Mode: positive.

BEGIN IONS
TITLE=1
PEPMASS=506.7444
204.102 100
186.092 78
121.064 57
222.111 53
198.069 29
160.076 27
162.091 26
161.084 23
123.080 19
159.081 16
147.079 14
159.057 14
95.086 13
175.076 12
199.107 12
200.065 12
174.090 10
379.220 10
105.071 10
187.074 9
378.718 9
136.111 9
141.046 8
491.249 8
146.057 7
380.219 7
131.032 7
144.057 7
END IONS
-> Small ions: 136.111 C9H14N+, 95.086 C7H11+. No formula scored well. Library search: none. RT 195 s.

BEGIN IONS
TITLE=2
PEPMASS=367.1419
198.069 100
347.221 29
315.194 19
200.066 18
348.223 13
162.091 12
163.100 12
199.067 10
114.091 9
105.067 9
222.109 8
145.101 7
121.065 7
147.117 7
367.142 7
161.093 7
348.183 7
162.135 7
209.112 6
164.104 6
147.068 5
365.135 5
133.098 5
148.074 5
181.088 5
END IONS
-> Best ion formula, uncertain: C18H24ClN2O4+. Estimated probability 0.51. RT 195 s.
Peaks: 198.069 C10H13ClNO+ | 163.100 C7H16ClN2+ | 162.091 C10H12NO+ | 161.093 C6H13N2O3+ | 147.117 C11H15+ | 147.068 C6H12ClN2+ | 145.101 C11H13+ | 133.098 C5H13N2O2+ | 121.065 C8H9O+ | 114.091 C6H12NO+

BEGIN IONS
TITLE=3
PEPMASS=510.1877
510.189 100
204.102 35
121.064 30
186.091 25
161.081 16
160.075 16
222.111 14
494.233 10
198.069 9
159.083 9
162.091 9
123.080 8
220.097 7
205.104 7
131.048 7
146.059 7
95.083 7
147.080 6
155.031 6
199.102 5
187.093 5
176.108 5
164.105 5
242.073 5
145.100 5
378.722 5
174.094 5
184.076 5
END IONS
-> No formula scored well. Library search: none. RT 192 s.

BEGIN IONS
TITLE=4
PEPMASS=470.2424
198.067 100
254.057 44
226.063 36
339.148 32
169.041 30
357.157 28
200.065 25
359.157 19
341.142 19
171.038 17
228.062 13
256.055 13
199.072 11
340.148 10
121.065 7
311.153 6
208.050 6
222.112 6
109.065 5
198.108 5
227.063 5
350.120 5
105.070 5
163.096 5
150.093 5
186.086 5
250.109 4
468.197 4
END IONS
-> Ion C23H37ClN3O5+, likely [M+H]+ of C23H36ClN3O5; structure open. Estimated probability 0.81. RT 167 s.
Peaks: 357.157 C17H26ClN2O4+ | 341.142 C20H22ClN2O+ | 339.148 C17H24ClN2O3+ | 311.153 C16H24ClN2O2+ | 227.063 C15H12Cl+ | 226.063 C11H13ClNO2+ | 222.112 C12H16NO3+ | 198.108 C5H16N3O5+ | 186.086 C7H12N3O3+ | 169.041 C9H10ClO+ | 163.096 C7H15O4+ | 121.065 C8H9O+ | 109.065 C7H9O+ | 105.070 C8H9+

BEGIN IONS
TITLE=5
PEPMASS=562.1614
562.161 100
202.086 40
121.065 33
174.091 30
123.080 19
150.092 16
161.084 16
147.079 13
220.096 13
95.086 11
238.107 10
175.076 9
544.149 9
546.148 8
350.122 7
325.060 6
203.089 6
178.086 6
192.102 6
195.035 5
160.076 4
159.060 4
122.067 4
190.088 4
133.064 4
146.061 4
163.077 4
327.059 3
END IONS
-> Losses from the precursor: H2O to 544.149. Small ions: 150.092 C9H12NO+, 121.065 C8H9O+, 95.086 C7H11+. No formula scored well. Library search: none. RT 200 s.

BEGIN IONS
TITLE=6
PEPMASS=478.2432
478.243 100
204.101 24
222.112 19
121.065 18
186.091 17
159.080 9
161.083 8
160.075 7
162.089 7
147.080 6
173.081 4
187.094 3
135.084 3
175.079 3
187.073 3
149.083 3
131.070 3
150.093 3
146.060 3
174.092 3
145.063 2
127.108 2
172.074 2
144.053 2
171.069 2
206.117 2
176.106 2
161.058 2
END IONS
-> Best ion formula, uncertain: C25H36NO8+. Estimated probability 0.58. RT 198 s.
Peaks: 478.243 C25H36NO8+ precursor | 222.112 C12H16NO3+ | 206.117 C12H16NO2+ | 204.101 C12H14NO2+ | 186.091 C12H12NO+ | 176.106 C11H14NO+ | 174.092 C11H12NO+ | 173.081 C8H13O4+ | 161.083 C10H11NO+• | 160.075 C10H10NO+ | 159.080 C11H11O+ | 149.083 C9H11NO+• | 147.080 C10H11O+ | 146.060 C9H8NO+ | 131.070 C6H11O3+ | 121.065 C8H9O+

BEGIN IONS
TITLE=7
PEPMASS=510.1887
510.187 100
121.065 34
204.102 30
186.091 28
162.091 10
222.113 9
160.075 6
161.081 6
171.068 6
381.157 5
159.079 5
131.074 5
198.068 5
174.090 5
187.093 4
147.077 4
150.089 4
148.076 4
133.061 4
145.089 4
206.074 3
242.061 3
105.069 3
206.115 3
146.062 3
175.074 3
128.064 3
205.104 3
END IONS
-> Small ions: 105.069 C8H9+. No formula scored well. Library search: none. RT 200 s.

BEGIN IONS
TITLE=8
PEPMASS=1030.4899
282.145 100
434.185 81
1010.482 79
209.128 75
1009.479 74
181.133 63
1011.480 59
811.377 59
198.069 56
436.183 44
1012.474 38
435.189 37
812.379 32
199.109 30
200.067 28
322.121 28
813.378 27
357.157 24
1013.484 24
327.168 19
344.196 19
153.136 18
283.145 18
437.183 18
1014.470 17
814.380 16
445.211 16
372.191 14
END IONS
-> Losses from the precursor: H2O to 1012.474, HF to 1010.482. No formula scored well. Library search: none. RT 195 s.

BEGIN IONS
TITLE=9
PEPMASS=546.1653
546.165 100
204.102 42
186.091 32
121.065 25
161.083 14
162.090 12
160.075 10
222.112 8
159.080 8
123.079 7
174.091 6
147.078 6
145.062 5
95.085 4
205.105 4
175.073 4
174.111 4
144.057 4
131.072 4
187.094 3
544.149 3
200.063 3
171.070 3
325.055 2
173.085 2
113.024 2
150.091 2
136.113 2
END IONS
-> Small ions: 113.024 C5H5O3+, 95.085 C7H11+. No formula scored well. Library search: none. RT 200 s.

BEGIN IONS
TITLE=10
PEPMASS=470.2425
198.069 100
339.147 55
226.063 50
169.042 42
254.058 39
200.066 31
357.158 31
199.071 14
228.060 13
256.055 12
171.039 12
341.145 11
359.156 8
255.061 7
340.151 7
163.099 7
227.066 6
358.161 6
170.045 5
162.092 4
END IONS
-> Ion C23H37ClN3O5+, likely [M+H]+ of C23H36ClN3O5; structure open. Estimated probability 0.82. RT 173 s.
Peaks: 357.158 C17H26ClN2O4+ | 339.147 C17H24ClN2O3+ | 228.060 C8H10N3O5+ | 226.063 C11H13ClNO2+ | 200.066 C7H10N3O4+ | 198.069 C10H13ClNO+ | 169.042 C9H10ClO+ | 163.099 C7H16ClN2+ | 162.092 C10H12NO+

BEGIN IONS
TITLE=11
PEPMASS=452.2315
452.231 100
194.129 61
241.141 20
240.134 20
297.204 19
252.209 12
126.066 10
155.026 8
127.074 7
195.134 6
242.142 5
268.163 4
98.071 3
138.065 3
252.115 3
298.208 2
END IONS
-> Best ion formula, uncertain: C23H35ClN3O4+. This ion alone may not settle the call. Estimated probability 0.78. RT 175 s.
Peaks: 452.231 C23H35ClN3O4+ precursor | 252.115 C14H19ClNO+ | 241.141 C11H19N3O3+• | 155.026 C8H8ClO+ | 138.065 C6H8N3O+ | 126.066 C5H8N3O+ | 98.071 C4H8N3+

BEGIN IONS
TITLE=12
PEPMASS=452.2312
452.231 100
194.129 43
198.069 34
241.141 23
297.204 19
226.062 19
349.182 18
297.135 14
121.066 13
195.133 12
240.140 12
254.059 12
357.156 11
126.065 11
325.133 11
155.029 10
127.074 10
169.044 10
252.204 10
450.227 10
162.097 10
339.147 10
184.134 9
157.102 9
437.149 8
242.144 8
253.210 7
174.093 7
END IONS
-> Best ion formula, uncertain: C23H35ClN3O4+. This ion alone may not settle the call. Estimated probability 0.79. RT 171 s.
Peaks: 357.156 C17H26ClN2O4+ loss of C6H9N | 349.182 C20H28ClNO2+• | 339.147 C17H24ClN2O3+ | 297.204 C15H27N3O3+• | 297.135 C15H22ClN2O2+ | 254.059 C12H13ClNO3+ | 241.141 C11H19N3O3+• | 240.140 C16H18NO+ | 198.069 C10H13ClNO+ | 194.129 C10H16N3O+ | 184.134 C10H18NO2+ | 157.102 C12H13+ | 126.065 C5H8N3O+

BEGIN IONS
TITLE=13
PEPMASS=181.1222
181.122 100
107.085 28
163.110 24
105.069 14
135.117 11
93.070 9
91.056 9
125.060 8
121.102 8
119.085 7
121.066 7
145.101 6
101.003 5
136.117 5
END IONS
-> Likely Dihydroactinidiolide, CC1(C)CCCC2(C)OC(=O)C=C12 (C11H16O2, [M+H]+). Class: Benzofurans. Estimated probability 0.79. RT 192 s.
Candidates for C11H16O2 [M+H]+, with the chance of each: 79% Dihydroactinidiolide, CC1(C)CCCC2(C)OC(=O)C=C12 | 21% none of these
Peaks: 181.122 C11H17O2+ precursor | 145.101 C11H13+ loss of 2 H2O | 135.117 C10H15+ loss of CH2O2 | 125.060 C7H9O2+ loss of C4H8 | 121.102 C9H13+ loss of C2H4O2 | 119.085 C9H11+ loss of C2H6O2 | 107.085 C8H11+ loss of C3H6O2 | 105.069 C8H9+ loss of C3H8O2 | 93.070 C7H9+ loss of C4H8O2

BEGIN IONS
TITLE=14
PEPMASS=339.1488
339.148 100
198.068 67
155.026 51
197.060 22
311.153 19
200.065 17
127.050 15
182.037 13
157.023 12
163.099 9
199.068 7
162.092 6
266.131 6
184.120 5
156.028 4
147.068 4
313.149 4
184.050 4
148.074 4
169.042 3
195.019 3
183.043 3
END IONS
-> Losses from the precursor: CO to 311.153. Ranked ion formulas (unconfirmed): C15H23N4O3S+ (score 0.11, explains 82%). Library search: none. RT 182 s.

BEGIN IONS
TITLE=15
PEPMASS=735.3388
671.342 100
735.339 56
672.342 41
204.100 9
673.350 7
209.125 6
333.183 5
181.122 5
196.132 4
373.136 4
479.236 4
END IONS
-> Ion C37H52N4NaO8S+, likely [M+Na]+ of C37H52N4O8S; structure open. This ion alone may not settle the call. Estimated probability 0.72. RT 199 s.
Peaks: 735.339 C37H52N4NaO8S+ precursor | 673.350 C37H50N2NaO8+ loss of H2N2S | 204.100 C10H15NNaO2+ | 196.132 C11H18NO2+ | 181.122 C11H17O2+

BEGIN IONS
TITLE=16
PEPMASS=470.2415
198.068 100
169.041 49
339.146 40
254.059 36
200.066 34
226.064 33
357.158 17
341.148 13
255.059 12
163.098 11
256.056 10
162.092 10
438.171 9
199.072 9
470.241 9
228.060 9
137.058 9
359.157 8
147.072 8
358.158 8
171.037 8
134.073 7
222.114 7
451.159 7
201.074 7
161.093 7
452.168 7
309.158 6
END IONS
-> Ion C23H37ClN3O5+, likely [M+H]+ of C23H36ClN3O5; structure open. Estimated probability 0.81. RT 166 s.
Peaks: 470.241 C23H37ClN3O5+ precursor | 358.158 C21H25ClNO2+ | 357.158 C17H26ClN2O4+ | 339.146 C17H24ClN2O3+ | 309.158 C13H26ClN2O4+ | 228.060 C8H10N3O5+ | 222.114 C12H16NO3+ | 200.066 C7H10N3O4+ | 198.068 C10H13ClNO+ | 169.041 C9H10ClO+ | 163.098 C10H13NO+• | 161.093 C6H13N2O3+ | 134.073 C6H13ClN+

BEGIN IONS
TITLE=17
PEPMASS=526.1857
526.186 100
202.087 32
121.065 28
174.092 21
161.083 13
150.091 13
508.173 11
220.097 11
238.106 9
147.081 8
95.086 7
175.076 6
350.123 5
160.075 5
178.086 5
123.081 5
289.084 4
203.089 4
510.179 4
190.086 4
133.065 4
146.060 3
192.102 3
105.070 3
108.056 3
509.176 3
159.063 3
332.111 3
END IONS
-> Losses from the precursor: H2O to 508.173. Ranked ion formulas (unconfirmed): C31H28NO7+ (score 0.65, explains 93%); C29H29NNaO7+ (score 0.11, explains 97%). Assuming C31H28NO7+: assigned ions: 508.173 C31H26NO6+, 350.123 C17H20NO7+, 332.111 C17H18NO6+, 289.084 C19H13O3+, 238.106 C12H16NO4+, 220.097 C12H14NO3+, 202.087 C12H12NO2+, 192.102 C11H14NO2+, 190.086 C11H12NO2+, 178.086 C10H12NO2+, 175.076 C11H11O2+, 174.092 C11H12NO+, 160.075 C10H10NO+, 150.091 C9H12NO+, 147.081 C10H11O+, 146.060 C9H8NO+, 133.065 C9H9O+, 123.081 C8H11O+, 121.065 C8H9O+, 105.070 C8H9+, 95.086 C7H11+. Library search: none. RT 194 s.

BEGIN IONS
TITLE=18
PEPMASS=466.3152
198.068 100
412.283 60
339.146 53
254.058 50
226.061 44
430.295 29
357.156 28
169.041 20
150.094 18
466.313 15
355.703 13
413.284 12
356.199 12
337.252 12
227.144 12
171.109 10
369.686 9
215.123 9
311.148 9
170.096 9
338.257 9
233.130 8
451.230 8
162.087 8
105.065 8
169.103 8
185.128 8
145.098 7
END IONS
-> Likely glycocholic acid, CC(CCC(=O)NCC(=O)O)C1CCC2C3C(O)CC4CC(O)CCC4(C)C3CC(O)C12C (C26H43NO6, [M+H]+). A better scan would help confirm this. Estimated probability 0.78. RT 177 s.
Candidates for C26H43NO6 [M+H]+, with the chance of each: 78% glycocholic acid, CC(CCC(=O)NCC(=O)O)C1CCC2C3C(O)CC4CC(O)CCC4(C)C3CC(O)C12C | 22% none of these
Peaks: 466.313 C26H44NO6+ precursor | 430.295 C26H40NO4+ loss of 2 H2O | 412.283 C26H38NO3+ loss of 3 H2O | 337.252 C24H33O+ | 311.148 C16H23O6+ | 227.144 C16H19O+ | 226.061 C14H10O3+• | 198.068 C13H10O2+• | 170.096 C12H12N+

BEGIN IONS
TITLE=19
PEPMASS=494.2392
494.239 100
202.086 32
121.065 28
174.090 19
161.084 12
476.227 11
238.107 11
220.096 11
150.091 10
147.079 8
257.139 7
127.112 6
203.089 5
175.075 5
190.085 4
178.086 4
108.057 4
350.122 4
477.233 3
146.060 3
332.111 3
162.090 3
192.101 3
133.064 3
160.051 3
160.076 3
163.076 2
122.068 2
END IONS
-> Best ion formula, uncertain: C25H36NO9+. Estimated probability 0.81. RT 199 s.
Peaks: 494.239 C25H36NO9+ precursor | 476.227 C25H34NO8+ loss of H2O | 350.122 C17H20NO7+ | 332.111 C17H18NO6+ | 257.139 C13H21O5+ | 238.107 C12H16NO4+ | 220.096 C12H14NO3+ | 202.086 C12H12NO2+ | 192.101 C11H14NO2+ | 190.085 C11H12NO2+ | 178.086 C10H12NO2+ | 175.075 C11H11O2+ | 174.090 C11H12NO+ | 163.076 C10H11O2+ | 162.090 C10H12NO+ | 161.084 C10H11NO+• | 160.076 C10H10NO+ | 150.091 C9H12NO+ | 147.079 C10H11O+ | 146.060 C9H8NO+ | 133.064 C9H9O+ | 127.112 C8H15O+ | 121.065 C8H9O+ | 108.057 C7H8O+•

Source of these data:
Organism: Cyanobacteria
MS platform: maXis
Data set: Cyanobacteria Plate 32 33 34
Repository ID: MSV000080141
